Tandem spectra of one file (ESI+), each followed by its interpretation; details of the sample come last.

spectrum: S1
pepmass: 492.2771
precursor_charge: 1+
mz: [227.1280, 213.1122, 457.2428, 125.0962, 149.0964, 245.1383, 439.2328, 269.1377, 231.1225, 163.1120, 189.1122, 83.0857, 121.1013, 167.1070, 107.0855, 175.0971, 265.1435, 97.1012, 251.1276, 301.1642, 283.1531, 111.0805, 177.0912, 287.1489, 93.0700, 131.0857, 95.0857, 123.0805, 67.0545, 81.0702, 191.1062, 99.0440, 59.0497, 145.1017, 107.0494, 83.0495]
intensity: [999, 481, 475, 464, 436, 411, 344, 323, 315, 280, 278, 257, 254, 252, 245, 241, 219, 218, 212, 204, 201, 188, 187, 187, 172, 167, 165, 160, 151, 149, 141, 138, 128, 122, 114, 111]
ann: ["C12H19O4+", "C11H17O4+", "C23H37O9+", null, "C10H13O+", "C12H21O5+", "C23H35O8+", "C14H21O5+", "C11H19O5+", "C11H15O+", "C9H17O4+", "C6H11+", null, "C10H15O2+", "C8H11+", "C8H15O4+", "C15H21O4+", "C7H13+", "C14H19O4+", "C15H25O6+", "C15H23O5+", "C7H11O+", "C11H13O2+", "C14H23O6+", "C7H9+", "C10H11+", "C7H11+", null, "C5H7+", "C6H9+", "C12H15O2+", "C5H7O2+", "C3H7O+", "C11H13+", "C7H7O+", "C5H7O+"]
Interpretation: Tentative composition C23H42NO10+. It comes off at 218 s.

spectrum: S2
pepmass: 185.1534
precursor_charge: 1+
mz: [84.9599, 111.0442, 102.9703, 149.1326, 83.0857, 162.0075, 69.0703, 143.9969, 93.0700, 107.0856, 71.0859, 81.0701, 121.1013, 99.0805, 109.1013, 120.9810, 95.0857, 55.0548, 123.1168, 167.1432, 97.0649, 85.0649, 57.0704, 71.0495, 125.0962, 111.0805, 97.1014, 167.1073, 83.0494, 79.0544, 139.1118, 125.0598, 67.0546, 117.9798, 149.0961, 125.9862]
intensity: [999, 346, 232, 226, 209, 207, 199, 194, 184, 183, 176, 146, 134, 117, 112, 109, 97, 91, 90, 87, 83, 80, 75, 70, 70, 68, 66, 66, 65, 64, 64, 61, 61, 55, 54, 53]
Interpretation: Likely formula C11H20O2 ([M+H]+, ion C11H21O2+). Much of the strong signal is not assigned to this ion. It comes off at 220 s.

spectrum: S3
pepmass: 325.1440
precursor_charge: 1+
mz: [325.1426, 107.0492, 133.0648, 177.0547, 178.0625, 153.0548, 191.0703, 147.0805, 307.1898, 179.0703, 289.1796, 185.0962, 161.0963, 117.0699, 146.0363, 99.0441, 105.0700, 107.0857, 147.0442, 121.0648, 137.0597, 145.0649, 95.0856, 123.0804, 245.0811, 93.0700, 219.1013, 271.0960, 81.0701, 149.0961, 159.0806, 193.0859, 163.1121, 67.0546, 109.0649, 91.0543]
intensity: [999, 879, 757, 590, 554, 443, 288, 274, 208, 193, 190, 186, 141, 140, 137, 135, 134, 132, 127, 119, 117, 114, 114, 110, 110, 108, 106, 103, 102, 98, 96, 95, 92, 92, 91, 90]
ann: ["C20H21O4+ (precursor)", "C7H7O+", "C9H9O+", "C10H9O3+", "C10H10O3+•", "C8H9O3+", "C11H11O3+", "C10H11O+", null, "C10H11O3+", null, "C13H13O+", "C11H13O+", "C9H9+", "C9H6O2+•", "C5H7O2+", "C8H9+", "C8H11+", "C9H7O2+", "C8H9O+", "C8H9O2+", "C10H9O+", "C7H11+", null, "C14H13O4+", "C7H9+", "C13H15O3+", "C16H15O4+", "C6H9+", "C10H13O+", "C11H11O+", "C11H13O3+", "C11H15O+", "C5H7+", "C7H9O+", "C7H7+"]
Interpretation: Ion formula C20H21O4+; adduct and structure open. This scan alone may not settle the call. It comes off at 220 s.

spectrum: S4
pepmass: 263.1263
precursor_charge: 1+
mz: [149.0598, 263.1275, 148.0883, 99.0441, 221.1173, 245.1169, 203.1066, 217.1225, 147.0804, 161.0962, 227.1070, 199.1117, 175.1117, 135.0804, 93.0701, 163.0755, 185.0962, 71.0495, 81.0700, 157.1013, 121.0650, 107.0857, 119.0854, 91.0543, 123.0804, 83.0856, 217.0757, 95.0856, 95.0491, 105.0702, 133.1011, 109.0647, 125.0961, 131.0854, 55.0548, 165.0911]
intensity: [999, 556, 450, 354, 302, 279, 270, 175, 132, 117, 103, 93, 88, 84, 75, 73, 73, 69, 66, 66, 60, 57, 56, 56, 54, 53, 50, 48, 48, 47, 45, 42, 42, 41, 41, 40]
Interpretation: Precursor loses H2O to 245.1169. By mass alone: 157.1013 C12H13+, 121.0650 C8H9O+, 119.0854 C9H11+, 107.0857 C8H11+, 99.0441 C5H7O2+, 93.0701 C7H9+, 91.0543 C7H7+, 83.0856 C6H11+, 81.0700 C6H9+, 71.0495 C4H7O+. No confident formula. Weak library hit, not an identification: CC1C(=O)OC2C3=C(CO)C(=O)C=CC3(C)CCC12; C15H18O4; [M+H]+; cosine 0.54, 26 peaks. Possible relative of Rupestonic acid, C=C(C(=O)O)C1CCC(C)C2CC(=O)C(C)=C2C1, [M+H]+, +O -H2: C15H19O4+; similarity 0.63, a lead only. It comes off at 222 s.

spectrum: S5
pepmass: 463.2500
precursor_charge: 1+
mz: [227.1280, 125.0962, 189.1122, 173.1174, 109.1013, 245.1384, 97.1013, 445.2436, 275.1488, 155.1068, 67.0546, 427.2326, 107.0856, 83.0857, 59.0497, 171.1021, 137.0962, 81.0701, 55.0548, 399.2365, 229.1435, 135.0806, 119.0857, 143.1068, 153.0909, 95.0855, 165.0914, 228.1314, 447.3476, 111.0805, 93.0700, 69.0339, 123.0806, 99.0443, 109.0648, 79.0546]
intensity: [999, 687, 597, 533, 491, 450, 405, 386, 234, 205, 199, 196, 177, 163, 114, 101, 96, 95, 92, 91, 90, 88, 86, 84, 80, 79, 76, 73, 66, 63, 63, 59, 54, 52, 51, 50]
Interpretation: By mass alone: 173.1174 C9H17O3+, 171.1021 C9H15O3+, 155.1068 C9H15O2+, 143.1068 C8H15O2+, 137.0962 C9H13O+, 135.0806 C9H11O+, 119.0857 C9H11+, 111.0805 C7H11O+, 109.1013 C8H13+, 109.0648 C7H9O+, 107.0856 C8H11+, 99.0443 C5H7O2+, 97.1013 C7H13+, 95.0855 C7H11+, 93.0700 C7H9+, 83.0857 C6H11+, 81.0701 C6H9+, 79.0546 C6H7+, 69.0339 C4H5O+, 67.0546 C5H7+, 59.0497 C3H7O+, 55.0548 C4H7+. Ranked ion formulas (unconfirmed): C20H40NaO10+ 0.15; C26H39O5S+ 0.10. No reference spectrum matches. It comes off at 225 s.

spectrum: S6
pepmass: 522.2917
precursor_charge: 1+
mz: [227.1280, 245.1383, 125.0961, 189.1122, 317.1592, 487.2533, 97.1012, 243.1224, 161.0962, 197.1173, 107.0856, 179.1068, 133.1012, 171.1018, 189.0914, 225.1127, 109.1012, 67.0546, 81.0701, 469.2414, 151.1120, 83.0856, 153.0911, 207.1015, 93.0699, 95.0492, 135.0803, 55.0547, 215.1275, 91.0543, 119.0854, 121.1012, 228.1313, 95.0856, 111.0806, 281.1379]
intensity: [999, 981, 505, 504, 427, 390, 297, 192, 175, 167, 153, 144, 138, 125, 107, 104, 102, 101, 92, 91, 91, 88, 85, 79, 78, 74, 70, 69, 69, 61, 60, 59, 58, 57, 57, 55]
ann: ["C12H19O4+", "C12H21O5+", null, "C9H17O4+", "C15H25O7+", "C24H39O10+", "C7H13+", "C12H19O5+", "C11H13O+", "C11H17O3+", "C8H11+", "C11H15O2+", null, "C9H15O3+", "C12H13O2+", "C12H17O4+", "C8H13+", "C5H7+", "C6H9+", "C24H37O9+", "C10H15O+", "C6H11+", "C9H13O2+", "C12H15O3+", "C7H9+", "C6H7O+", "C9H11O+", "C4H7+", "C11H19O4+", "C7H7+", "C9H11+", null, null, "C7H11+", "C7H11O+", "C15H21O5+"]
Interpretation: Tentative composition C24H44NO11+. It comes off at 225 s.

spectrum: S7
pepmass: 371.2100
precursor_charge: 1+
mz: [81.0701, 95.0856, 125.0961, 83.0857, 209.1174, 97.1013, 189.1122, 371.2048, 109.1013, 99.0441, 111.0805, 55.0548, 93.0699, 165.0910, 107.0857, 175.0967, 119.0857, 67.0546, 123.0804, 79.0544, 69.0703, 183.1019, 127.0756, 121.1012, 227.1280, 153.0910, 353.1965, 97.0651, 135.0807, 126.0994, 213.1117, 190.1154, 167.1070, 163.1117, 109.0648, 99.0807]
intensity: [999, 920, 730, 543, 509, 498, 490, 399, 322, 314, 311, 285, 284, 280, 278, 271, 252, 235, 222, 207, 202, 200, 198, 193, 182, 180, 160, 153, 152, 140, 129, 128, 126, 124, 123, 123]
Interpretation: By mass alone: 135.0807 C9H11O+, 127.0756 C7H11O2+, 119.0857 C9H11+, 111.0805 C7H11O+, 109.1013 C8H13+, 109.0648 C7H9O+, 107.0857 C8H11+, 99.0807 C6H11O+, 99.0441 C5H7O2+, 97.1013 C7H13+, 97.0651 C6H9O+, 95.0856 C7H11+, 93.0699 C7H9+, 83.0857 C6H11+, 81.0701 C6H9+, 79.0544 C6H7+, 69.0703 C5H9+, 67.0546 C5H7+, 55.0548 C4H7+. Ranked ion formulas (unconfirmed): C16H35O7S+ 0.20. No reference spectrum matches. It comes off at 225 s.

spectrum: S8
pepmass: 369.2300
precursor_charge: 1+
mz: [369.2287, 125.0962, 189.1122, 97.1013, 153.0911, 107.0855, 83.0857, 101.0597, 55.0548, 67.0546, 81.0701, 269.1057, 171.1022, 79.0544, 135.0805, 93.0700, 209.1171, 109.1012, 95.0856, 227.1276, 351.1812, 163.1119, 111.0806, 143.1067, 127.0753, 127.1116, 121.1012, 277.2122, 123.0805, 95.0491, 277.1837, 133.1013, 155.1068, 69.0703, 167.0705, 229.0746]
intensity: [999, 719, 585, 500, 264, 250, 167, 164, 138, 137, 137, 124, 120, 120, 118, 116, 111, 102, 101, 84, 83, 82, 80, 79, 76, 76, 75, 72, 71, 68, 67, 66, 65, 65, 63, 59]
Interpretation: By mass alone: 163.1119 C11H15O+, 155.1068 C9H15O2+, 143.1067 C8H15O2+, 111.0806 C7H11O+, 109.1012 C8H13+, 107.0855 C8H11+, 101.0597 C5H9O2+, 97.1013 C7H13+, 95.0856 C7H11+, 95.0491 C6H7O+, 93.0700 C7H9+, 83.0857 C6H11+, 81.0701 C6H9+, 79.0544 C6H7+, 69.0703 C5H9+, 67.0546 C5H7+, 55.0548 C4H7+. No confident formula. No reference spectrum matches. It comes off at 226 s.

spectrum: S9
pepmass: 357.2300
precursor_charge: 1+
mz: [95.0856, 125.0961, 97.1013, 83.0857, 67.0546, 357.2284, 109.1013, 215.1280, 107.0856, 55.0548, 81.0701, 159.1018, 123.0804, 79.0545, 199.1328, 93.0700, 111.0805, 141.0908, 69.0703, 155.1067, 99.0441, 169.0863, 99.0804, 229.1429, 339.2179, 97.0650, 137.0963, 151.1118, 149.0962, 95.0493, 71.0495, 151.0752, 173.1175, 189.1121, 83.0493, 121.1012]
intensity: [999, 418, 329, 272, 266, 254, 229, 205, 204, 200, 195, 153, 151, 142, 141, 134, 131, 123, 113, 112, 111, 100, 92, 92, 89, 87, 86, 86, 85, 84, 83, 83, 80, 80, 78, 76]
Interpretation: By mass alone: 155.1067 C9H15O2+, 151.1118 C10H15O+, 149.0962 C10H13O+, 137.0963 C9H13O+, 111.0805 C7H11O+, 109.1013 C8H13+, 107.0856 C8H11+, 99.0804 C6H11O+, 99.0441 C5H7O2+, 97.1013 C7H13+, 97.0650 C6H9O+, 95.0856 C7H11+, 95.0493 C6H7O+, 93.0700 C7H9+, 83.0857 C6H11+, 83.0493 C5H7O+, 81.0701 C6H9+, 79.0545 C6H7+, 71.0495 C4H7O+, 69.0703 C5H9+, 67.0546 C5H7+, 55.0548 C4H7+. Ranked ion formulas (unconfirmed): C18H34N2O3P+ 0.24. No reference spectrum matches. It comes off at 228 s.

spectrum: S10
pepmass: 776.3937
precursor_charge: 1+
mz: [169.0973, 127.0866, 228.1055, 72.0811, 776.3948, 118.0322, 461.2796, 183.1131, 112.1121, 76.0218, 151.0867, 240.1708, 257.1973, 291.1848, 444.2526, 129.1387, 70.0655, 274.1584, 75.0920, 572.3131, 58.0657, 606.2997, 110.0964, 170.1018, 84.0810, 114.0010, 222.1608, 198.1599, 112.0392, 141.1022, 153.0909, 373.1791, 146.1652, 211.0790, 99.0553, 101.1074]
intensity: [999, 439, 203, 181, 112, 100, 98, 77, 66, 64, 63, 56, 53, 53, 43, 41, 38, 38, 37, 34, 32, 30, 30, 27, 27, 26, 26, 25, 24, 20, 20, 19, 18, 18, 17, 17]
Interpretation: By mass alone: 169.0973 C8H13N2O2+, 151.0867 C8H11N2O+, 127.0866 C6H11N2O+, 112.1121 C7H14N+, 72.0811 C4H10N+. No confident formula. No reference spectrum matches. It comes off at 232 s.

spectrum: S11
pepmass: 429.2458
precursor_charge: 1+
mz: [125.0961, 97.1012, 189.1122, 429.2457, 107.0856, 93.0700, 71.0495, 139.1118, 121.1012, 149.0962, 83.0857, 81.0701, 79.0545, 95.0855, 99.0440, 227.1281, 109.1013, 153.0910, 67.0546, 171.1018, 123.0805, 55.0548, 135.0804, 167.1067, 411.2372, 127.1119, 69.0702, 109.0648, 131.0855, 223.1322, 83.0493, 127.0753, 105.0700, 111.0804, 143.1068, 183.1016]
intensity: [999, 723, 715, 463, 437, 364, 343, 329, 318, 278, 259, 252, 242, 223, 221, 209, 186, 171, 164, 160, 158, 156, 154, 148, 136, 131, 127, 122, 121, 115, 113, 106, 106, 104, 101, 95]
ann: [null, "C7H13+", "C9H17O4+", "C22H37O8+ (precursor)", "C8H11+", "C7H9+", "C4H7O+", "C9H15O+", null, "C10H13O+", "C6H11+", "C6H9+", "C6H7+", "C7H11+", "C5H7O2+", "C12H19O4+", "C8H13+", "C9H13O2+", "C5H7+", "C9H15O3+", null, "C4H7+", "C9H11O+", "C10H15O2+", "C22H35O7+", "C8H15O+", "C5H9+", "C7H9O+", "C10H11+", "C13H19O3+", "C5H7O+", "C7H11O2+", "C8H9+", "C7H11O+", "C8H15O2+", "C10H15O3+"]
Interpretation: Likely formula C22H36O8 ([M+H]+, ion C22H37O8+). It comes off at 233 s.

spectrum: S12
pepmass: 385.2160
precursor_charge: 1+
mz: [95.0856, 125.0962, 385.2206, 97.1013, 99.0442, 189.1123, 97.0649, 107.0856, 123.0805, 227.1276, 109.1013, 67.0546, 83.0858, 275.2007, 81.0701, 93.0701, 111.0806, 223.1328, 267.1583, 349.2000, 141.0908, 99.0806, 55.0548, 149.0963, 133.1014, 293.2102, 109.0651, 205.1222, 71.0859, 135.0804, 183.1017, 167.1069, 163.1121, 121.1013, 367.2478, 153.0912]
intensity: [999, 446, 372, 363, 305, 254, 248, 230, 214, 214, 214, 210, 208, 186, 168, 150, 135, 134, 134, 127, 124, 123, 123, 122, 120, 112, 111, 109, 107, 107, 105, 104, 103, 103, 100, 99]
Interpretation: By mass alone: 163.1121 C11H15O+, 149.0963 C10H13O+, 111.0806 C7H11O+, 109.1013 C8H13+, 109.0651 C7H9O+, 107.0856 C8H11+, 99.0806 C6H11O+, 99.0442 C5H7O2+, 97.1013 C7H13+, 97.0649 C6H9O+, 95.0856 C7H11+, 93.0701 C7H9+, 83.0858 C6H11+, 81.0701 C6H9+, 71.0859 C5H11+, 67.0546 C5H7+, 55.0548 C4H7+. Ranked ion formulas (unconfirmed): C19H33N2O4S+ 0.34. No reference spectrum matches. It comes off at 235 s.

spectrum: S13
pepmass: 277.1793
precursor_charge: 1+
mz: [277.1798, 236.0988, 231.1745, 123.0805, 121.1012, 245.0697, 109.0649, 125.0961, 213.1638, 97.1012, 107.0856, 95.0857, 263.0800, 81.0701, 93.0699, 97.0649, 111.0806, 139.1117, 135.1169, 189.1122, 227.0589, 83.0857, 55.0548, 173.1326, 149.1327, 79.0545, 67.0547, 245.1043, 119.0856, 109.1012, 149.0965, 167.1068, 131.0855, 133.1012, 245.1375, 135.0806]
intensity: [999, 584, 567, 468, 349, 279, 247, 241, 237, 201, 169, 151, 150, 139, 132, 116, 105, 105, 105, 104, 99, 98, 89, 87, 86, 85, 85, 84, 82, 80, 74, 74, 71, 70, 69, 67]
ann: ["C17H25O3+ (precursor)", null, "C16H23O+", null, null, null, "C7H9O+", null, "C16H21+", "C7H13+", "C8H11+", "C7H11+", null, "C6H9+", "C7H9+", "C6H9O+", "C7H11O+", "C9H15O+", "C10H15+", null, null, "C6H11+", "C4H7+", "C13H17+", "C11H17+", "C6H7+", "C5H7+", null, "C9H11+", "C8H13+", "C10H13O+", "C10H15O2+", "C10H11+", null, null, "C9H11O+"]
Interpretation: Ion formula C17H25O3+; adduct and structure open. It comes off at 238 s.
Possible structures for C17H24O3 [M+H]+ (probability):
- 13-Keto-8(14)-Podocarpen-18-oic acid, CC1(C(=O)O)CCCC2(C)C3CCC(=O)C=C3CCC12: 44%
- none of these: 56%

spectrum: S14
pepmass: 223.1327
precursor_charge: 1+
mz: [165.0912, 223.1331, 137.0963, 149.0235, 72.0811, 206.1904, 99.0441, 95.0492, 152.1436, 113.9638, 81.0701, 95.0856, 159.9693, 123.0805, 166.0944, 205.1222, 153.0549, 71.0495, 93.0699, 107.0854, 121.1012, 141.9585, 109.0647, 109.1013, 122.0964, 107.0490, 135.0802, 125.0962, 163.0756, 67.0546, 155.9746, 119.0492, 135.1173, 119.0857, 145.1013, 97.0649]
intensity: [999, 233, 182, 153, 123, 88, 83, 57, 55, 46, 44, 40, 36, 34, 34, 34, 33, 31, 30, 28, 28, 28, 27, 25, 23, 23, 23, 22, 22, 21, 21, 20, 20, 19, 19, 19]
ann: ["C10H13O2+", "C13H19O3+ (precursor)", "C9H13O+", null, null, null, "C5H7O2+", "C6H7O+", null, null, "C6H9+", null, null, null, null, null, null, null, null, null, null, null, null, null, null, null, null, null, null, null, null, null, null, null, null, null]
Interpretation: Likely formula C13H18O3 ([M+H]+, ion C13H19O3+). It comes off at 239 s.
Possible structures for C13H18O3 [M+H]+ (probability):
- 2,5,7,8-tetramethyl-3,4-dihydrochromene-2,6-diol, Cc1c(C)c2c(c(C)c1O)CCC(C)(O)O2: 10%
- none of these: 90%

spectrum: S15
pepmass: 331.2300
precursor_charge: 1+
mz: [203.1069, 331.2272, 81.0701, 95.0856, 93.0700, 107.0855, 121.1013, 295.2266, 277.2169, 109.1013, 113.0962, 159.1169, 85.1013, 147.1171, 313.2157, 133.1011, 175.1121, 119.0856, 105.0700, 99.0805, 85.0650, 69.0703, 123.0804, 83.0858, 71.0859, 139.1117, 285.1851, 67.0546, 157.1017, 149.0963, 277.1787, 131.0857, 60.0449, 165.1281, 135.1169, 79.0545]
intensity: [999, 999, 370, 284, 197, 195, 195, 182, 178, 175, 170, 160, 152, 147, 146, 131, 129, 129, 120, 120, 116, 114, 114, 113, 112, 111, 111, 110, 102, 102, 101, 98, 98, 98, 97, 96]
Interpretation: By mass alone: 131.0857 C10H11+, 119.0856 C9H11+, 113.0962 C7H13O+, 109.1013 C8H13+, 107.0855 C8H11+, 105.0700 C8H9+, 99.0805 C6H11O+, 95.0856 C7H11+, 93.0700 C7H9+, 85.1013 C6H13+, 85.0650 C5H9O+, 83.0858 C6H11+, 81.0701 C6H9+, 79.0545 C6H7+, 71.0859 C5H11+, 69.0703 C5H9+, 67.0546 C5H7+, 60.0449 C2H6NO+. No confident formula. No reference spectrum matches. It comes off at 239 s.

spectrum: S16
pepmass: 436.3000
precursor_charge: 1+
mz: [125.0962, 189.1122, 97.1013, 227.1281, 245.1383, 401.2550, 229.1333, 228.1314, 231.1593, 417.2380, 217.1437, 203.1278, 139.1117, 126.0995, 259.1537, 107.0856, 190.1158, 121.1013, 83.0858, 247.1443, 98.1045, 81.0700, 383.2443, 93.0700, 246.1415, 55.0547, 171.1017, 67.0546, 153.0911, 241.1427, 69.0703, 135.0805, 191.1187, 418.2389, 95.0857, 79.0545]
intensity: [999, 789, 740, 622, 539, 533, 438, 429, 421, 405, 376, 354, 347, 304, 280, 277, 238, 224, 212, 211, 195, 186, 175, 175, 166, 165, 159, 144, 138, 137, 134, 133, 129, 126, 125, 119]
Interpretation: By mass alone: 171.1017 C9H15O3+, 135.0805 C9H11O+, 107.0856 C8H11+, 97.1013 C7H13+, 95.0857 C7H11+, 93.0700 C7H9+, 83.0858 C6H11+, 81.0700 C6H9+, 79.0545 C6H7+, 69.0703 C5H9+, 67.0546 C5H7+, 55.0547 C4H7+. No confident formula. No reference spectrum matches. It comes off at 241 s.

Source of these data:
Sample origin: Homo sapiens
Acquired on: Q Exactive
Run details: method: C18 positive ESI, Q Exactive; material: oral cavity; clinical group: healthy; extract: ethanol-water (9:1)
Dataset: Amerindians UrbanizationGradient
Keywords: feces, urine, skin, urban
